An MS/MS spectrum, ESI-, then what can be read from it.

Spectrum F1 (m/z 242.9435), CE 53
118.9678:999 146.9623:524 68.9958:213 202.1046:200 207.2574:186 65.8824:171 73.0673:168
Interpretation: Likely inorganic or metal-containing ion. tR 1245 s.

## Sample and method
Sample origin: Mus musculus
MS platform: Thermo Q Exactive Orbitrap
Material: duodenum intestinal content
Time: 4 h after injection
Dose: 3 µg per mouse
Treatment: intracerebroventricular leptin
Sample: treatment group: Leptin; chromatography: HILIC; Merck SeQuant ZIC-HILIC (150 x 2.1 mm, 5 µm)
Study: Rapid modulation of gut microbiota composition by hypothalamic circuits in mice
